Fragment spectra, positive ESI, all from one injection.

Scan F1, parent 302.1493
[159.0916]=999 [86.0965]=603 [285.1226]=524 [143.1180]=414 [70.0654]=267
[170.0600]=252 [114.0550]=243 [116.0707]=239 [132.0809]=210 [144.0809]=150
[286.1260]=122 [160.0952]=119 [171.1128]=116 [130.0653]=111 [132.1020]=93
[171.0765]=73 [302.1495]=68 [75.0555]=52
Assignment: Likely trp-pro, NC(Cc1c[nH]c2ccccc12)C(=O)N1CCCC1C(=O)O or a close isomer (C16H19N3O3, [M+H]+). Class: Carboxylic acids and derivatives. RT 132 s.
Peak formulas, by exact mass: m/z 302.1495 C16H20N3O3+ precursor; m/z 285.1226 C16H17N2O3+ (NH3 lost); m/z 171.1128 C8H15N2O2+ (C8H5NO lost); m/z 171.0765 C7H11N2O3+ (C9H9N lost); m/z 170.0600 C11H8NO+ (C5H12N2O2 lost); m/z 159.0916 C10H11N2+ (C6H9NO3 lost); m/z 144.0809 C10H10N+ (C6H10N2O3 lost); m/z 143.1180 C7H15N2O+ (C9H5NO2 lost); m/z 132.1020 C6H14NO2+ (C10H6N2O lost); m/z 132.0809 C9H10N+ (C7H10N2O3 lost); m/z 130.0653 C9H8N+ (C7H12N2O3 lost); m/z 116.0707 C5H10NO2+ (C11H10N2O lost); m/z 114.0550 C5H8NO2+ (C11H12N2O lost); m/z 86.0965 C5H12N+; m/z 75.0555 C2H7N2O+; m/z 70.0654 C4H8N+
Ranked candidates for C16H19N3O3 [M+H]+: 0.80 trp-pro, NC(Cc1c[nH]c2ccccc12)C(=O)N1CCCC1C(=O)O; 0.20 other

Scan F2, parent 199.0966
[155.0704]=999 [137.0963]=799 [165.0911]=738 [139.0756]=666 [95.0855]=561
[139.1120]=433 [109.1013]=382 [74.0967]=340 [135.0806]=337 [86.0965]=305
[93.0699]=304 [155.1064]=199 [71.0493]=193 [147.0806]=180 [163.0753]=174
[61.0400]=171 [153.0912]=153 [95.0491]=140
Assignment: Mass differences fit 2 H2O to 163.0753, CO2 to 155.1064, C2H4O2 to 139.0756, CH2O2 + H2O to 135.0806. Low-mass fragments fit 109.1013 C8H13+, 95.0855 C7H11+, 93.0699 C7H9+. No formula scored well. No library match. RT 133 s.

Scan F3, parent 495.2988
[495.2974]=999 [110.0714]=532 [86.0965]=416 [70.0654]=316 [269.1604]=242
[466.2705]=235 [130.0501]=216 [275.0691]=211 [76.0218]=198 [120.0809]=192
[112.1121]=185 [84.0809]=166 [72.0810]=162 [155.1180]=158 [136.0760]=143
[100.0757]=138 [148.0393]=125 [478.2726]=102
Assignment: Ion C28H39N4O4+, likely [M+H]+ of C28H38N4O4; structure open. RT 133 s.
Peak formulas, by exact mass: m/z 495.2974 C28H39N4O4+ precursor; m/z 478.2726 C28H36N3O4+ (NH3 lost); m/z 466.2705 C27H36N3O4+ (CH3N lost); m/z 269.1604 C12H21N4O3+; m/z 155.1180 C8H15N2O+; m/z 148.0393 C8H6NO2+; m/z 136.0760 C8H10NO+; m/z 130.0501 C5H8NO3+; m/z 120.0809 C8H10N+; m/z 112.1121 C7H14N+; m/z 110.0714 C5H8N3+; m/z 100.0757 C5H10NO+; m/z 86.0965 C5H12N+; m/z 84.0809 C5H10N+; m/z 72.0810 C4H10N+; m/z 70.0654 C4H8N+
Ranked candidates for C28H38N4O4 [M+H]+: 0.17 O=C1CC2NCCCNCCCCN(CCCN1)C(=O)CCc1ccc(O)c(c1)Oc1ccc2cc1 (in silico); 0.83 other

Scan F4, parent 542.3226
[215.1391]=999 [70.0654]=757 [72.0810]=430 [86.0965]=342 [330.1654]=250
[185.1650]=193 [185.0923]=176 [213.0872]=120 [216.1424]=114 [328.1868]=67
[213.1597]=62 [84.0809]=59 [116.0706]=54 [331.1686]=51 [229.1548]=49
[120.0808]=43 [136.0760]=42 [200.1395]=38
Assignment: Tentatively CC(C)CC(N)C(=O)NC(CC(=O)O)C(=O)NC(C(=O)N1CCCC1C(=O)NC(C(=O)O)C(C)C)C(C)C or a related isomer (C25H43N5O8, [M+H]+). Class: Polypeptides. RT 134 s.
Peak formulas, by exact mass: m/z 330.1654 C14H24N3O6+; m/z 328.1868 C15H26N3O5+; m/z 229.1548 C11H21N2O3+; m/z 215.1391 C10H19N2O3+; m/z 213.1597 C11H21N2O2+; m/z 213.0872 C9H13N2O4+; m/z 185.1650 C10H21N2O+; m/z 185.0923 C8H13N2O3+; m/z 136.0760 C8H10NO+; m/z 120.0808 C8H10N+; m/z 116.0706 C5H10NO2+; m/z 86.0965 C5H12N+; m/z 84.0809 C5H10N+; m/z 72.0810 C4H10N+; m/z 70.0654 C4H8N+

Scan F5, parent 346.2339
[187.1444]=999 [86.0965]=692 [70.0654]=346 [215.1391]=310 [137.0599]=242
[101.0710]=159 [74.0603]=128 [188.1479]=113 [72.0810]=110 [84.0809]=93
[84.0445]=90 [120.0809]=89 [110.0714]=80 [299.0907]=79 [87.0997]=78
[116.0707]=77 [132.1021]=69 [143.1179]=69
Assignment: Tentatively Thr-Leu-Ile, CCC(C)C(NC(=O)C(CC(C)C)NC(=O)C(N)C(C)O)C(=O)O or a related isomer (C16H31N3O5, [M+H]+). Class: Polypeptides. RT 135 s.
Peak formulas, by exact mass: m/z 215.1391 C10H19N2O3+ (C6H13NO2 lost); m/z 187.1444 C9H19N2O2+ (C7H13NO3 lost); m/z 143.1179 C7H15N2O+; m/z 137.0599 C8H9O2+; m/z 132.1021 C6H14NO2+; m/z 120.0809 C8H10N+; m/z 116.0707 C5H10NO2+; m/z 110.0714 C5H8N3+; m/z 101.0710 C4H9N2O+; m/z 86.0965 C5H12N+; m/z 84.0809 C5H10N+; m/z 84.0445 C4H6NO+; m/z 74.0603 C3H8NO+; m/z 72.0810 C4H10N+; m/z 70.0654 C4H8N+
Ranked candidates for C16H31N3O5 [M+H]+: 0.18 Thr-Ile-Ile, CCC(C)C(NC(=O)C(NC(=O)C(N)C(C)O)C(C)CC)C(=O)O; 0.05 Thr-Leu-Ile, CCC(C)C(NC(=O)C(CC(C)C)NC(=O)C(N)C(C)O)C(=O)O; 0.04 Thr-Ile-Leu, CCC(C)C(NC(=O)C(N)C(C)O)C(=O)NC(CC(C)C)C(=O)O; 0.73 other

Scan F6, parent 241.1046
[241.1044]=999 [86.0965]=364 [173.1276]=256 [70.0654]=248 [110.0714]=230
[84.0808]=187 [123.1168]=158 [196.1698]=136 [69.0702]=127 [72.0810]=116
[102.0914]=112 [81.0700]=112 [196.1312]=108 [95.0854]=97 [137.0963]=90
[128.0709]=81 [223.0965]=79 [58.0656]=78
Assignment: Low-mass fragments fit 95.0854 C7H11+, 86.0965 C5H12N+, 84.0808 C5H10N+, 81.0700 C6H9+, 72.0810 C4H10N+, 70.0654 C4H8N+, 69.0702 C5H9+, 58.0656 C3H8N+. Often a marker: 86.0965 (leucine or isoleucine immonium), 84.0808 (lysine or pipecolate immonium), 70.0654 (proline immonium); isomers are possible. No formula scored well. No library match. RT 135 s.

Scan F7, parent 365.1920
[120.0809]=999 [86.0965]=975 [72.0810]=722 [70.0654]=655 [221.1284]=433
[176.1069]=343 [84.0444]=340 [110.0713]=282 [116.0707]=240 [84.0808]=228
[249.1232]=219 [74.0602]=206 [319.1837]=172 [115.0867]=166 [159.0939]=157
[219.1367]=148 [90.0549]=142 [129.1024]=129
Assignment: Tentative formulas, best first: C15H29N2O8+ (score 0.61, explains 84%). Top candidate: [M+H]+ of C15H28N2O8. Under C15H29N2O8+: fragments: 249.1232 C13H17N2O3+, 221.1284 C12H17N2O2+, 219.1367 C14H19O2+, 176.1069 C11H14NO+, 129.1024 C6H13N2O+, 120.0809 C8H10N+, 116.0707 C5H10NO2+, 115.0867 C5H11N2O+, 90.0549 C3H8NO2+, 86.0965 C5H12N+, 84.0808 C5H10N+, 84.0444 C4H6NO+, 74.0602 C3H8NO+, 72.0810 C4H10N+, 70.0654 C4H8N+. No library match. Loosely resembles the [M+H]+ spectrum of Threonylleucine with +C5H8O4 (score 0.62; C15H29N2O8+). RT 136 s.

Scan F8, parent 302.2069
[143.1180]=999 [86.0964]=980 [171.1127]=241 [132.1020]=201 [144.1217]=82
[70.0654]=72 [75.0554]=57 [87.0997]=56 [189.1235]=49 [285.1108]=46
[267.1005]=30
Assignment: Tentatively Gly-Leu-Ile, CCC(C)C(NC(=O)C(CC(C)C)NC(=O)CN)C(=O)O or a related isomer (C14H27N3O4, [M+H]+). RT 136 s.
Peak formulas, by exact mass: m/z 189.1235 C8H17N2O3+ (C6H11NO lost); m/z 171.1127 C8H15N2O2+ (C6H13NO2 lost); m/z 143.1180 C7H15N2O+ (C7H13NO3 lost); m/z 132.1020 C6H14NO2+ (C8H14N2O2 lost); m/z 86.0964 C5H12N+; m/z 75.0554 C2H7N2O+; m/z 70.0654 C4H8N+
Ranked candidates for C14H27N3O4 [M+H]+: 0.17 Gly-Ile-Ile, CCC(C)C(NC(=O)C(NC(=O)CN)C(C)CC)C(=O)O; 0.05 Gly-Leu-Ile, CCC(C)C(NC(=O)C(CC(C)C)NC(=O)CN)C(=O)O; 0.04 Gly-Ile-Leu, CCC(C)C(NC(=O)CN)C(=O)NC(CC(C)C)C(=O)O; 0.74 other

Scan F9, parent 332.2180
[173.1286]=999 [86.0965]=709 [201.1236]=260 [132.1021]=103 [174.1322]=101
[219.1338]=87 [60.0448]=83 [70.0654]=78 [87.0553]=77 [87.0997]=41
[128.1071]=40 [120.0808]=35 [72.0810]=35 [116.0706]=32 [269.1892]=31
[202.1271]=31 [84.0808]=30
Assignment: Tentatively Ser-Ile-Leu, CCC(C)C(NC(=O)C(N)CO)C(=O)NC(CC(C)C)C(=O)O or a related isomer (C15H29N3O5, [M+H]+). Class: Carboxylic acids and derivatives. RT 136 s.
Peak formulas, by exact mass: m/z 219.1338 C9H19N2O4+ (C6H11NO lost); m/z 201.1236 C9H17N2O3+ (C6H13NO2 lost); m/z 173.1286 C8H17N2O2+ (C7H13NO3 lost); m/z 132.1021 C6H14NO2+; m/z 87.0553 C3H7N2O+; m/z 86.0965 C5H12N+; m/z 70.0654 C4H8N+; m/z 60.0448 C2H6NO+
Ranked candidates for C15H29N3O5 [M+H]+: 0.16 Ser-Ile-Ile, CCC(C)C(NC(=O)C(NC(=O)C(N)CO)C(C)CC)C(=O)O; 0.10 Ser-Ile-Leu, CCC(C)C(NC(=O)C(N)CO)C(=O)NC(CC(C)C)C(=O)O; 0.04 Ser-Leu-Leu, CC(C)CC(NC(=O)C(CC(C)C)NC(=O)C(N)CO)C(=O)O; 0.04 Ser-Leu-Ile, CCC(C)C(NC(=O)C(CC(C)C)NC(=O)C(N)CO)C(=O)O; 0.66 other

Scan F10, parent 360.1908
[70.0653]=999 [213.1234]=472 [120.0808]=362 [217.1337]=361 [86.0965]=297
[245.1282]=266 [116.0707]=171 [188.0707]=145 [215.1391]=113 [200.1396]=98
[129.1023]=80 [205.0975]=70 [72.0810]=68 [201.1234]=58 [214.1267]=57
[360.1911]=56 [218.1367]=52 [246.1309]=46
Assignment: Likely Phe-Pro-Pro, NC(Cc1ccccc1)C(=O)N1CCCC1C(=O)N1CCCC1C(=O)O or a close isomer (C19H25N3O4, [M+H]+). Class: Polypeptides. RT 137 s.
Peak formulas, by exact mass: m/z 360.1911 C19H26N3O4+ precursor; m/z 245.1282 C14H17N2O2+ (C5H9NO2 lost); m/z 217.1337 C13H17N2O+ (C6H9NO3 lost); m/z 215.1391 C10H19N2O3+ (C9H7NO lost); m/z 213.1234 C10H17N2O3+ (C9H9NO lost); m/z 205.0975 C11H13N2O2+ (C8H13NO2 lost); m/z 201.1234 C9H17N2O3+ (C10H9NO lost); m/z 200.1396 C9H18N3O2+ (C10H8O2 lost); m/z 188.0707 C11H10NO2+ (C8H16N2O2 lost); m/z 129.1023 C6H13N2O+; m/z 120.0808 C8H10N+; m/z 116.0707 C5H10NO2+; m/z 86.0965 C5H12N+; m/z 72.0810 C4H10N+; m/z 70.0653 C4H8N+
Ranked candidates for C19H25N3O4 [M+H]+: 0.75 Phe-Pro-Pro, NC(Cc1ccccc1)C(=O)N1CCCC1C(=O)N1CCCC1C(=O)O; 0.25 other

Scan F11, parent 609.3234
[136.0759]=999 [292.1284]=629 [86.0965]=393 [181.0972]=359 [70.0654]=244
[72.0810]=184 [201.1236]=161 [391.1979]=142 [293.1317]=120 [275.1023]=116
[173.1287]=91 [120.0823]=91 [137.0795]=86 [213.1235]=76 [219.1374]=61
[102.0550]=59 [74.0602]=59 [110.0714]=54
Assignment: Tentative composition C28H45N6O9+. RT 138 s.
Peak formulas, by exact mass: m/z 292.1284 C14H18N3O4+; m/z 275.1023 C14H15N2O4+; m/z 219.1374 C14H19O2+; m/z 213.1235 C10H17N2O3+; m/z 201.1236 C9H17N2O3+; m/z 181.0972 C9H13N2O2+; m/z 173.1287 C8H17N2O2+; m/z 136.0759 C8H10NO+; m/z 110.0714 C5H8N3+; m/z 102.0550 C4H8NO2+; m/z 86.0965 C5H12N+; m/z 74.0602 C3H8NO+; m/z 72.0810 C4H10N+; m/z 70.0654 C4H8N+

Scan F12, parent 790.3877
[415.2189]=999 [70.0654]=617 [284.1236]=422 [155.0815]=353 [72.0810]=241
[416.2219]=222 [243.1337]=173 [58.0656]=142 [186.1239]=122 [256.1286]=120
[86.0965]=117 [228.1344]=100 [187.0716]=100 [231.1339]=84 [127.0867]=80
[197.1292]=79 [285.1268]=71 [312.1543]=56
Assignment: Low-mass fragments fit 86.0965 C5H12N+, 72.0810 C4H10N+, 70.0654 C4H8N+, 58.0656 C3H8N+. Often a marker: 70.0654 (proline immonium); isomers are possible. No formula scored well. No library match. RT 139 s.

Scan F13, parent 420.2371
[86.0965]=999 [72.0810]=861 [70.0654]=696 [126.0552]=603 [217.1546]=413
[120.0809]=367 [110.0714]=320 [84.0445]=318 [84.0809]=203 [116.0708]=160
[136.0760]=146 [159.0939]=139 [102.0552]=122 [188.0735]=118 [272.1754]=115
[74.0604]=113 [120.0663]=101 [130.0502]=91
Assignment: Tentative composition C18H34N3O8+. RT 139 s.
Peak formulas, by exact mass: m/z 272.1754 C16H22N3O+ (C2H12O7 lost); m/z 217.1546 C10H21N2O3+; m/z 136.0760 C8H10NO+; m/z 130.0502 C5H8NO3+; m/z 126.0552 C6H8NO2+; m/z 120.0809 C8H10N+; m/z 120.0663 C4H10NO3+; m/z 116.0708 C5H10NO2+; m/z 110.0714 C5H8N3+; m/z 102.0552 C4H8NO2+; m/z 86.0965 C5H12N+; m/z 84.0809 C5H10N+; m/z 84.0445 C4H6NO+; m/z 74.0604 C3H8NO+; m/z 72.0810 C4H10N+; m/z 70.0654 C4H8N+

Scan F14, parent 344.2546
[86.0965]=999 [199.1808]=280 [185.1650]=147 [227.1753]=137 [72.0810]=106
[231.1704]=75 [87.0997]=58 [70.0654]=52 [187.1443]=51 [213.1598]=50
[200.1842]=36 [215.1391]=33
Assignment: Tentatively Leu-Ile-Val, CCC(C)C(NC(=O)C(N)CC(C)C)C(=O)NC(C(=O)O)C(C)C or a related isomer (C17H33N3O4, [M+H]+). RT 139 s.
Peak formulas, by exact mass: m/z 231.1704 C11H23N2O3+ (C6H11NO lost); m/z 227.1753 C12H23N2O2+ (C5H11NO2 lost); m/z 213.1598 C11H21N2O2+ (C6H13NO2 lost); m/z 199.1808 C11H23N2O+ (C6H11NO3 lost); m/z 187.1443 C9H19N2O2+ (C8H15NO2 lost); m/z 185.1650 C10H21N2O+ (C7H13NO3 lost); m/z 86.0965 C5H12N+; m/z 72.0810 C4H10N+; m/z 70.0654 C4H8N+
Ranked candidates for C17H33N3O4 [M+H]+: 0.05 Leu-Leu-Val, CC(C)CC(N)C(=O)NC(CC(C)C)C(=O)NC(C(=O)O)C(C)C; 0.03 Ile-Leu-Val, CCC(C)C(N)C(=O)NC(CC(C)C)C(=O)NC(C(=O)O)C(C)C; 0.03 Leu-Ile-Val, CCC(C)C(NC(=O)C(N)CC(C)C)C(=O)NC(C(=O)O)C(C)C; 0.89 other

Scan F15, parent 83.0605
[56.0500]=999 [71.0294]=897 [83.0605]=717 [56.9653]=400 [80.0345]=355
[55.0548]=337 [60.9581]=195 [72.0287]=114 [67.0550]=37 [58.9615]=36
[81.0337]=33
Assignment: Ion formula C4H7N2+; adduct and structure open. A better scan would help confirm this. RT 140 s.

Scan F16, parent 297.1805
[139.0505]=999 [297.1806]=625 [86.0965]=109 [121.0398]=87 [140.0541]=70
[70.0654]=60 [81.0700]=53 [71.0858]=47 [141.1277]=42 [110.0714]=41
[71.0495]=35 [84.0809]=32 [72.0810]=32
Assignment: Tentative composition C15H25N2O4+. This ion alone may not settle the call. RT 142 s.
Peak formulas, by exact mass: m/z 297.1806 C15H25N2O4+ precursor; m/z 141.1277 C9H17O+ (C6H8N2O3 lost); m/z 139.0505 C6H7N2O2+ (C9H18O2 lost); m/z 121.0398 C6H5N2O+ (C9H20O3 lost); m/z 86.0965 C5H12N+; m/z 81.0700 C6H9+; m/z 71.0858 C5H11+; m/z 70.0654 C4H8N+

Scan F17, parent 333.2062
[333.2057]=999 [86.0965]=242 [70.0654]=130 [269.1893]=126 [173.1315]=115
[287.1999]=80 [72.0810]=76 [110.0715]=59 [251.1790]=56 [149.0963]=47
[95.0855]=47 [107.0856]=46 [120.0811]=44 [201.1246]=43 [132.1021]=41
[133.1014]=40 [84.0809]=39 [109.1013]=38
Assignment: Mass differences fit CH2O2 to 287.1999, CH2O2 + H2O to 269.1893. Low-mass fragments fit 133.1014 C10H13+, 120.0811 C8H10N+, 109.1013 C8H13+, 107.0856 C8H11+, 95.0855 C7H11+, 86.0965 C5H12N+, 84.0809 C5H10N+, 72.0810 C4H10N+, 70.0654 C4H8N+. Often a marker: 120.0811 (phenylalanine immonium), 86.0965 (leucine or isoleucine immonium), 84.0809 (lysine or pipecolate immonium); isomers are possible. No formula scored well. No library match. RT 142 s.

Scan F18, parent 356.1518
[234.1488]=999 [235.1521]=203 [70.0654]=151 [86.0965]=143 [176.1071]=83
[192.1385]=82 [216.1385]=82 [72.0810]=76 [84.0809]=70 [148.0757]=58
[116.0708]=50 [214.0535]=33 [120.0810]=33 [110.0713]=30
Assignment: Tentative formulas, best first: C17H26NO5S+ (score 0.56, explains 94%). Under C17H26NO5S+: fragments: 234.1488 C14H20NO2+, 216.1385 C14H18NO+, 192.1385 C12H18NO+, 176.1071 C11H14NO+, 148.0757 C9H10NO+, 116.0708 C5H10NO2+, 86.0965 C5H12N+, 84.0809 C5H10N+, 72.0810 C4H10N+, 70.0654 C4H8N+. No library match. RT 143 s.

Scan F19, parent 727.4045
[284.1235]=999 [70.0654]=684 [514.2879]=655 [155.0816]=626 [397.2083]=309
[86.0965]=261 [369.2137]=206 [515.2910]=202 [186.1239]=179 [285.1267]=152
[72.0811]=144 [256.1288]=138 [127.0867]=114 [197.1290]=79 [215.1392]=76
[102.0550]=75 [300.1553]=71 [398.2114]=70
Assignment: Tentative composition C32H55N8O11+. RT 144 s.
Peak formulas, by exact mass: m/z 514.2879 C23H40N5O8+; m/z 284.1235 C12H18N3O5+; m/z 256.1288 C11H18N3O4+; m/z 215.1392 C10H19N2O3+; m/z 197.1290 C10H17N2O2+; m/z 186.1239 C8H16N3O2+; m/z 155.0816 C7H11N2O2+; m/z 127.0867 C6H11N2O+; m/z 102.0550 C4H8NO2+; m/z 86.0965 C5H12N+; m/z 72.0811 C4H10N+; m/z 70.0654 C4H8N+

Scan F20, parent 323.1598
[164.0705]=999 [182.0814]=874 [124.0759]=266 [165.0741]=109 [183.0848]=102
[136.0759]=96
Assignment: Tentative composition C16H23N2O5+. RT 145 s.
Peak formulas, by exact mass: m/z 182.0814 C9H12NO3+ (C7H11NO2 lost); m/z 164.0705 C9H10NO2+ (C7H13NO3 lost); m/z 136.0759 C8H10NO+ (C8H13NO4 lost); m/z 124.0759 C7H10NO+ (C9H13NO4 lost)

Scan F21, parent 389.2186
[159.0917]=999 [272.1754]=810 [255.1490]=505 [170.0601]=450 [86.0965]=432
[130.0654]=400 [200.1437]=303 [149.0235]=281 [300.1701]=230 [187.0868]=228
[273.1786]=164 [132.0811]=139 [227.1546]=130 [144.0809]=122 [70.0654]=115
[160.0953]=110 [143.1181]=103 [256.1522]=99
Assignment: Tentatively CC(C)CC(NC(=O)C(N)Cc1c[nH]c2ccccc12)C(=O)NC(C)C(=O)O or a related isomer (C20H28N4O4, [M+H]+). RT 145 s.
Peak formulas, by exact mass: m/z 300.1701 C17H22N3O2+ (C3H7NO2 lost); m/z 272.1754 C16H22N3O+ (C4H7NO3 lost); m/z 255.1490 C16H19N2O+ (C4H10N2O3 lost); m/z 227.1546 C15H19N2+ (C5H10N2O4 lost); m/z 200.1437 C14H18N+ (C6H11N3O4 lost); m/z 187.0868 C11H11N2O+; m/z 170.0601 C11H8NO+; m/z 159.0917 C10H11N2+; m/z 149.0235 C8H5O3+; m/z 144.0809 C10H10N+; m/z 143.1181 C7H15N2O+; m/z 132.0811 C9H10N+; m/z 130.0654 C9H8N+; m/z 86.0965 C5H12N+; m/z 70.0654 C4H8N+
Ranked candidates for C20H28N4O4 [M+H]+: 0.32 CC(C)CC(NC(=O)C(N)Cc1c[nH]c2ccccc12)C(=O)NC(C)C(=O)O; 0.05 CCC(C)C(NC(=O)C(N)Cc1c[nH]c2ccccc12)C(=O)NC(C)C(=O)O; 0.63 other

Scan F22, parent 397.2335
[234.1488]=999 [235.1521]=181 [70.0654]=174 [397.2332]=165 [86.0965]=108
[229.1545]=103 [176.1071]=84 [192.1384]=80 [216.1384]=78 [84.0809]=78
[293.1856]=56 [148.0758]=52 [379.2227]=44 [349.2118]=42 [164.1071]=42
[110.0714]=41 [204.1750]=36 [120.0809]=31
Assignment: Tentative composition C20H33N2O6+. RT 147 s.
Peak formulas, by exact mass: m/z 397.2332 C20H33N2O6+ precursor; m/z 379.2227 C20H31N2O5+ (H2O lost); m/z 349.2118 C19H29N2O4+ (CH4O2 lost); m/z 293.1856 C16H25N2O3+ (C4H8O3 lost); m/z 234.1488 C14H20NO2+ (C6H13NO4 lost); m/z 229.1545 C11H21N2O3+ (C9H12O3 lost); m/z 216.1384 C14H18NO+ (C6H15NO5 lost); m/z 192.1384 C12H18NO+; m/z 176.1071 C11H14NO+; m/z 164.1071 C10H14NO+; m/z 148.0758 C9H10NO+; m/z 86.0965 C5H12N+; m/z 84.0809 C5H10N+; m/z 70.0654 C4H8N+

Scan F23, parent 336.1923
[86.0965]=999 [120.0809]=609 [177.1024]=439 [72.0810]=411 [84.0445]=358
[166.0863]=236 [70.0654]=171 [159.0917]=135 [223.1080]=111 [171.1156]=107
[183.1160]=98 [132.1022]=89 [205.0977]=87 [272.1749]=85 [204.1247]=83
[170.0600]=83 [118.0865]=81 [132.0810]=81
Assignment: Tentatively Leu-Gly-Phe, CC(C)CC(N)C(=O)NCC(=O)NC(Cc1ccccc1)C(=O)O or a related isomer (C17H25N3O4, [M+H]+). RT 147 s.
Peak formulas, by exact mass: m/z 272.1749 C16H22N3O+ (CH2O2 + H2O lost); m/z 223.1080 C11H15N2O3+ (C6H11NO lost); m/z 205.0977 C11H13N2O2+ (C6H13NO2 lost); m/z 183.1160 C14H15+ (C3H11N3O4 lost); m/z 177.1024 C10H13N2O+ (C7H13NO3 lost); m/z 170.0600 C11H8NO+ (C6H18N2O3 lost); m/z 166.0863 C9H12NO2+ (C8H14N2O2 lost); m/z 159.0917 C10H11N2+ (C7H15NO4 lost); m/z 132.1022 C6H14NO2+; m/z 132.0810 C9H10N+; m/z 120.0809 C8H10N+; m/z 118.0865 C5H12NO2+; m/z 86.0965 C5H12N+; m/z 84.0445 C4H6NO+; m/z 72.0810 C4H10N+; m/z 70.0654 C4H8N+
Ranked candidates for C17H25N3O4 [M+H]+: 0.14 Leu-Gly-Phe, CC(C)CC(N)C(=O)NCC(=O)NC(Cc1ccccc1)C(=O)O; 0.06 Ile-Gly-Phe, CCC(C)C(N)C(=O)NCC(=O)NC(Cc1ccccc1)C(=O)O; 0.05 Gly-Leu-Phe, CC(C)CC(NC(=O)CN)C(=O)NC(Cc1ccccc1)C(=O)O; 0.75 other

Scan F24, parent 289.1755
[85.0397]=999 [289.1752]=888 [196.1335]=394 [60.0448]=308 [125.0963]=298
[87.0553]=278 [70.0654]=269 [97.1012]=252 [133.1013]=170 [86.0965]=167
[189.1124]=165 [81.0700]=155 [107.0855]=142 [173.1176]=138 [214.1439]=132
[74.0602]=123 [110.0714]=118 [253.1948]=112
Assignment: Mass differences fit C2H5NO2 to 214.1439, C8H13NO5 to 86.0965. Low-mass fragments fit 107.0855 C8H11+, 97.1012 C7H13+, 87.0553 C3H7N2O+, 86.0965 C5H12N+, 85.0397 C3H5N2O+, 81.0700 C6H9+, 74.0602 C3H8NO+, 70.0654 C4H8N+, 60.0448 C2H6NO+. Often a marker: 86.0965 (leucine or isoleucine immonium), 70.0654 (proline immonium); isomers are possible. Tentative formulas, best first: C13H25N2O5+ (score 0.31, explains 89%). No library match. RT 147 s.

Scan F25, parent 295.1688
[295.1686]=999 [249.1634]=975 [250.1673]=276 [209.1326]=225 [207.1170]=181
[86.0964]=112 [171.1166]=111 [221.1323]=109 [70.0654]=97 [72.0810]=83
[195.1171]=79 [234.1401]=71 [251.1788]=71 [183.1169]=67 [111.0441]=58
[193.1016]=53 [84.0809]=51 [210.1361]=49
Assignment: Mass differences fit CH2O2 to 249.1634. Low-mass fragments fit 171.1166 C13H15+, 86.0964 C5H12N+, 84.0809 C5H10N+, 72.0810 C4H10N+, 70.0654 C4H8N+. Tentative formulas, best first: C12H27N2O4S+ (score 0.10, explains 80%). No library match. RT 148 s.

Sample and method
Organism: Mus musculus
Instrument: Q-Exactive
Preparation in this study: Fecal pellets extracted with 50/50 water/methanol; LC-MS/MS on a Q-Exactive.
Material: feces
Dose: 6 weeks
Time: collection 11
Medium: high-fat diet
Genotype: LDLR knockout
Latitude and longitude as deposited: 32.84 N, 117.26 W
Treatment: room air control
Cage: 7
Setting: On counter
Extract: 50/50 water/methanol
Project: Mouse Fecal Metabolites
